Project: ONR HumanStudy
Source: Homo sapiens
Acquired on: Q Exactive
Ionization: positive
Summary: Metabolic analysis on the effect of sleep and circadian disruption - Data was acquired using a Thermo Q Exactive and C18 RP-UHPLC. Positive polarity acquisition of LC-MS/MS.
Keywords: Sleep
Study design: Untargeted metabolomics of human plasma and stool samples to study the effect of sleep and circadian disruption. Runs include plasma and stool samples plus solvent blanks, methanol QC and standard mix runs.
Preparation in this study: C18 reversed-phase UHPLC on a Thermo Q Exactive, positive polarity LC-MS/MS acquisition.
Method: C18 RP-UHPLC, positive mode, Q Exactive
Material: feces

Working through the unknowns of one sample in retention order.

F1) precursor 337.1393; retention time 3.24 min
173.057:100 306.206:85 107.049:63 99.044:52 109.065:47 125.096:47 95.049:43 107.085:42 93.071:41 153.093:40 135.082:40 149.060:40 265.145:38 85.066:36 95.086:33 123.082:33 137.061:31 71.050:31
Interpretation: Fragments with one fitting formula: 123.082 C8H11O+, 107.085 C8H11+, 95.086 C7H11+, 93.071 C7H9+, 85.066 C5H9O+, 71.050 C4H7O+.

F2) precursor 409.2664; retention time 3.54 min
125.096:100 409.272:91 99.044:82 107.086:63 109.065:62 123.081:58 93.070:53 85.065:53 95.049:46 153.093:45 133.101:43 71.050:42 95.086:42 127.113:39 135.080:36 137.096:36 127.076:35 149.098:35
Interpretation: Fragments with one fitting formula: 133.101 C10H13+, 107.086 C8H11+, 95.086 C7H11+, 93.070 C7H9+, 71.050 C4H7O+.

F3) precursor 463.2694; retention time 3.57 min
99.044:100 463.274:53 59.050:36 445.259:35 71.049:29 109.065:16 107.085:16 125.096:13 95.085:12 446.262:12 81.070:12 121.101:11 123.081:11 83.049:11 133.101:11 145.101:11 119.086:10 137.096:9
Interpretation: Losses from the precursor: H2O to 445.259. Candidate ion formulas, none certain: C26H39O7+ 0.83; C27H35N4O3+ 0.11. Assuming C26H39O7+: peaks explained: 445.259 C26H37O6+, 145.101 C11H13+, 137.096 C9H13O+, 133.101 C10H13+, 123.081 C8H11O+, 121.101 C9H13+, 119.086 C9H11+, 109.065 C7H9O+, 107.085 C8H11+, 99.044 C5H7O2+, 95.085 C7H11+, 83.049 C5H7O+, 81.070 C6H9+, 71.049 C4H7O+, 59.050 C3H7O+.

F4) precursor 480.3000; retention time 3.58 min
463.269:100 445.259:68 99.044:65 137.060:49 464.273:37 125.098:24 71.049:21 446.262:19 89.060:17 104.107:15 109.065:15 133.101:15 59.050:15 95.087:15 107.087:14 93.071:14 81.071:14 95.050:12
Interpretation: Fragments with one fitting formula: 133.101 C10H13+, 107.087 C8H11+, 104.107 C5H14NO+, 95.087 C7H11+, 95.050 C6H7O+, 93.071 C7H9+, 89.060 C4H9O2+, 81.071 C6H9+, 59.050 C3H7O+. Commonly read as 104.107 (choline), 89.060 (polyethylene glycol unit), though other structures fit.

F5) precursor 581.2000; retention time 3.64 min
153.055:100[C8H9O3+] 323.091:88[C19H15O5+] 355.117:83[C20H19O6+] 151.039:68[C8H7O3+] 167.070:36[C9H11O3+] 324.095:27 137.060:24[C8H9O2+] 245.085:21[C7H17O9+] 295.095:18[C18H15O4+] 356.120:18 353.101:16[C20H17O6+] 111.044:16[C6H7O2+] 161.060:16[C10H9O2+] 181.050:13[C9H9O4+] 465.285:13 191.070:13[C11H11O3+] 193.086:12[C11H13O3+] 125.061:11
Interpretation: Best ion formula, uncertain: C31H33O11+.

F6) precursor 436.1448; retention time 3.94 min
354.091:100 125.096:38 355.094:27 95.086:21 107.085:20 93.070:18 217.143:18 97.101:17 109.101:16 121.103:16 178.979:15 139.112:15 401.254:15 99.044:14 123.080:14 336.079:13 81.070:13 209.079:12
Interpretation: Fragments with one fitting formula: 109.101 C8H13+, 107.085 C8H11+, 97.101 C7H13+, 95.086 C7H11+, 93.070 C7H9+, 81.070 C6H9+.

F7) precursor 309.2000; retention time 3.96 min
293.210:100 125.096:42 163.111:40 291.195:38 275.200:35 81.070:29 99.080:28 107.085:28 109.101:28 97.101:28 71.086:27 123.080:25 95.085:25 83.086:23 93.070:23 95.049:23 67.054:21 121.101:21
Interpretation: Fragments with one fitting formula: 121.101 C9H13+, 109.101 C8H13+, 107.085 C8H11+, 97.101 C7H13+, 95.085 C7H11+, 93.070 C7H9+, 83.086 C6H11+, 81.070 C6H9+, 71.086 C5H11+, 67.054 C5H7+.

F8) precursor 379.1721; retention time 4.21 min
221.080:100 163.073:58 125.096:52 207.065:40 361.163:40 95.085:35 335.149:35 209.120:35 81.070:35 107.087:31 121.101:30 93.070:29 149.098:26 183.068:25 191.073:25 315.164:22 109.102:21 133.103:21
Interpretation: Losses from the precursor: H2O to 361.163. Fragments with one fitting formula: 121.101 C9H13+, 109.102 C8H13+, 107.087 C8H11+, 95.085 C7H11+, 93.070 C7H9+, 81.070 C6H9+.

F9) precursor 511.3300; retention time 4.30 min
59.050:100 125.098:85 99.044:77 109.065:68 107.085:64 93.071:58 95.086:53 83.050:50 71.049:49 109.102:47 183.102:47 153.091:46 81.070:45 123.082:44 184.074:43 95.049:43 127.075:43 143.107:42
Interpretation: Fragments with one fitting formula: 109.102 C8H13+, 107.085 C8H11+, 95.086 C7H11+, 93.071 C7H9+, 81.070 C6H9+, 59.050 C3H7O+.

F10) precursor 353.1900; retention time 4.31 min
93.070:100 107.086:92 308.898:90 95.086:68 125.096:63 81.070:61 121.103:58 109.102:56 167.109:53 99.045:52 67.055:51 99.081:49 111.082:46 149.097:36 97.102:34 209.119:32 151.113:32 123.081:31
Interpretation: Fragments with one fitting formula: 151.113 C10H15O+, 121.103 C9H13+, 111.082 C7H11O+, 109.102 C8H13+, 107.086 C8H11+, 99.081 C6H11O+, 99.045 C5H7O2+, 97.102 C7H13+, 95.086 C7H11+, 93.070 C7H9+, 81.070 C6H9+, 67.055 C5H7+.

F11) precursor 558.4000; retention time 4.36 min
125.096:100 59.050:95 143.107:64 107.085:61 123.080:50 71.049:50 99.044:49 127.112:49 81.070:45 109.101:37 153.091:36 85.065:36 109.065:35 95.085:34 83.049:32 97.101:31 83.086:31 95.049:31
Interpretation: Fragments with one fitting formula: 109.101 C8H13+, 107.085 C8H11+, 97.101 C7H13+, 95.085 C7H11+, 83.086 C6H11+, 81.070 C6H9+, 59.050 C3H7O+. Candidate ion formulas, none certain: C30H56NO8+ 0.35.

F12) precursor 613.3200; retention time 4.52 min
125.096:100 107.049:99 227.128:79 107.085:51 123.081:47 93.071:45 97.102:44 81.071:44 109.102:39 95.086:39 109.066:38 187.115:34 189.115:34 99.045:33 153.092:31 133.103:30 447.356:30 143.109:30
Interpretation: Fragments with one fitting formula: 109.102 C8H13+, 109.066 C7H9O+, 107.085 C8H11+, 99.045 C5H7O2+, 97.102 C7H13+, 95.086 C7H11+, 93.071 C7H9+, 81.071 C6H9+.

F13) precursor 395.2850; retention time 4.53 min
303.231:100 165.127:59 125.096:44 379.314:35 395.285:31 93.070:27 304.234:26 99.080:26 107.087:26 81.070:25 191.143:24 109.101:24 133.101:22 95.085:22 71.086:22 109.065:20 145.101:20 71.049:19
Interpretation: Fragments with one fitting formula: 145.101 C11H13+, 133.101 C10H13+, 109.101 C8H13+, 107.087 C8H11+, 95.085 C7H11+, 93.070 C7H9+, 81.070 C6H9+, 71.086 C5H11+.

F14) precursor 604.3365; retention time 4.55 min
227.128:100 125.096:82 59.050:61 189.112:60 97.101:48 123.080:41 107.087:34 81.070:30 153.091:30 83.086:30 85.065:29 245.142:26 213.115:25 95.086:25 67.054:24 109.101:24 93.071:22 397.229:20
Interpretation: Fragments with one fitting formula: 109.101 C8H13+, 107.087 C8H11+, 97.101 C7H13+, 95.086 C7H11+, 93.071 C7H9+, 83.086 C6H11+, 81.070 C6H9+, 67.054 C5H7+, 59.050 C3H7O+.

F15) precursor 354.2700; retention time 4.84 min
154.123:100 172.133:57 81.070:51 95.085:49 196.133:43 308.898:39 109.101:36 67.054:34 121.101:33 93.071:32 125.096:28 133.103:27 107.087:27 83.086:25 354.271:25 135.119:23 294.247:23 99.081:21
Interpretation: Losses from the precursor: C2H4O2 to 294.247. Fragments with one fitting formula: 121.101 C9H13+, 109.101 C8H13+, 107.087 C8H11+, 99.081 C6H11O+, 95.085 C7H11+, 93.071 C7H9+, 83.086 C6H11+, 81.070 C6H9+, 67.054 C5H7+.

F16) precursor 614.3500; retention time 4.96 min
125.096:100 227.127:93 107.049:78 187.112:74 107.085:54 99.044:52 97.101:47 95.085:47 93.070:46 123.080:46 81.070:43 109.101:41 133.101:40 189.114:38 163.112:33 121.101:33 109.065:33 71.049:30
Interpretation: Fragments with one fitting formula: 133.101 C10H13+, 121.101 C9H13+, 109.101 C8H13+, 107.085 C8H11+, 97.101 C7H13+, 95.085 C7H11+, 93.070 C7H9+, 81.070 C6H9+.

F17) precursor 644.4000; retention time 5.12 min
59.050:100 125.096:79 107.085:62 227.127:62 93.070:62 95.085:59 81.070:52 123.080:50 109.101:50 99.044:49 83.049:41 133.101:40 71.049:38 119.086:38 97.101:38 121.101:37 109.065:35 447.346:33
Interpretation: Fragments with one fitting formula: 133.101 C10H13+, 121.101 C9H13+, 119.086 C9H11+, 109.101 C8H13+, 107.085 C8H11+, 97.101 C7H13+, 95.085 C7H11+, 93.070 C7H9+, 81.070 C6H9+, 59.050 C3H7O+. Candidate ion formulas, none certain: C33H58NO11+ 0.12.

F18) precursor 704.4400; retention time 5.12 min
125.096:100 227.128:93[C12H19O4+] 81.070:68[C6H9+] 95.085:68[C7H11+] 97.101:67[C7H13+] 107.085:62[C8H11+] 189.112:59[C9H17O4+] 109.101:59[C8H13+] 93.071:50[C7H9+] 121.101:45[C9H13+] 95.049:45[C6H7O+] 245.142:41 89.060:40[C4H9O2+] 59.050:40[C3H7O+] 55.055:39[C4H7+] 143.107:39[C8H15O2+] 67.055:38[C5H7+] 83.086:37[C6H11+]
Interpretation: Best ion formula, uncertain: C32H66NO15+. The call may need more than this one scan.

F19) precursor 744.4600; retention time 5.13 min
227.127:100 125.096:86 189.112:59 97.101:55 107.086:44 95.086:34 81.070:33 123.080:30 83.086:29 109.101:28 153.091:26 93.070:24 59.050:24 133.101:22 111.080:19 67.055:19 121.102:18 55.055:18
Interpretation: Fragments with one fitting formula: 133.101 C10H13+, 121.102 C9H13+, 109.101 C8H13+, 107.086 C8H11+, 97.101 C7H13+, 95.086 C7H11+, 93.070 C7H9+, 83.086 C6H11+, 81.070 C6H9+, 67.055 C5H7+, 59.050 C3H7O+, 55.055 C4H7+.

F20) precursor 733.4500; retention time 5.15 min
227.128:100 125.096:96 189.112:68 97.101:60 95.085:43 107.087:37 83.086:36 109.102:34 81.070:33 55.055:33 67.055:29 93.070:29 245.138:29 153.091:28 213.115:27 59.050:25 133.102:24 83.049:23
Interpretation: Fragments with one fitting formula: 133.102 C10H13+, 109.102 C8H13+, 107.087 C8H11+, 97.101 C7H13+, 95.085 C7H11+, 93.070 C7H9+, 83.086 C6H11+, 81.070 C6H9+, 67.055 C5H7+, 59.050 C3H7O+, 55.055 C4H7+. Candidate ion formulas, none certain: C41H65O11+ 0.18.

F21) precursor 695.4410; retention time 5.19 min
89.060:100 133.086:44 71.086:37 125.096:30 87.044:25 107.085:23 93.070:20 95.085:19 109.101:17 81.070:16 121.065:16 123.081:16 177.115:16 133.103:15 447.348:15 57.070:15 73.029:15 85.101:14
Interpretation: Fragments with one fitting formula: 109.101 C8H13+, 107.085 C8H11+, 95.085 C7H11+, 93.070 C7H9+, 89.060 C4H9O2+, 87.044 C4H7O2+, 85.101 C6H13+, 81.070 C6H9+, 73.029 C3H5O2+, 71.086 C5H11+, 57.070 C4H9+. Commonly read as 89.060 (polyethylene glycol unit), though other structures fit.

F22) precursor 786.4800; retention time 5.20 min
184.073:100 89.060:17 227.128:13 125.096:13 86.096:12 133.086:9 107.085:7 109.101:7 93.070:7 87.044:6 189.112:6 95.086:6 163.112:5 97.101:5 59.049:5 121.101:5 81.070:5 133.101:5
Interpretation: Fragments with one fitting formula: 109.101 C8H13+, 107.085 C8H11+, 97.101 C7H13+, 95.086 C7H11+, 93.070 C7H9+, 89.060 C4H9O2+, 87.044 C4H7O2+, 86.096 C5H12N+. Commonly read as 89.060 (polyethylene glycol unit), though other structures fit.

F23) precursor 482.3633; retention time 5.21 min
104.107:100[C5H14NO+] 448.320:15[C23H47NO5P+ (CH6O lost)] 482.364:12[precursor] 184.073:11[C5H15NO4P+] 339.268:11[C17H40O4P+ (C7H13NO2 lost)] 95.085:10[C7H11+] 81.070:10[C6H9+] 86.096:9[C5H12N+] 125.098:9 109.101:9[C8H13+] 110.060:8[C6H8NO+] 97.101:8[C7H13+] 107.085:7[C8H11+] 71.086:7[C5H11+] 93.070:7[C7H9+] 105.111:6 121.103:6[C9H13+] 125.000:6[C2H6O4P+]
Interpretation: A weak lead: LPC O-16:0, C24H52NO6P, [M+H]+. Another ion of the same compound would help confirm this.

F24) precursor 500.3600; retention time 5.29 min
295.226:100[C18H31O3+] 277.215:79[C18H29O2+] 296.229:24 278.218:16 89.060:14 71.086:13[C5H11+] 81.070:13[C6H9+] 93.070:12[C7H9+] 121.101:12[C9H13+] 95.085:11[C7H11+] 125.096:10 137.096:9[C9H13O+] 109.101:9[C8H13+] 107.086:9[C8H11+] 67.054:9[C5H7+] 151.112:9[C10H15O+] 133.086:8 97.101:8[C7H13+]
Interpretation: Best ion formula, uncertain: C27H50NO7+. The call may need more than this one scan.
Possible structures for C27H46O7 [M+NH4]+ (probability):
CC(CCC(=O)OCC(O)CO)C1CCC2C3C(O)CC4CC(O)CCC4(C)C3CC(O)C12C (in silico), p=7%
CC(CCC(=O)OC(CO)CO)C1CCC2C3C(O)CC4CC(O)CCC4(C)C3CC(O)C12C (in silico), p=4%
not listed, p=89%

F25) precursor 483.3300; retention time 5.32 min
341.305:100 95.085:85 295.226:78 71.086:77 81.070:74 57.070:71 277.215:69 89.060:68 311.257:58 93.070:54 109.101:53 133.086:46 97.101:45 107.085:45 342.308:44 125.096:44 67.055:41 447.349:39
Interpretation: Fragments with one fitting formula: 109.101 C8H13+, 107.085 C8H11+, 97.101 C7H13+, 95.085 C7H11+, 93.070 C7H9+, 89.060 C4H9O2+, 81.070 C6H9+, 71.086 C5H11+, 67.055 C5H7+, 57.070 C4H9+. Commonly read as 89.060 (polyethylene glycol unit), though other structures fit.
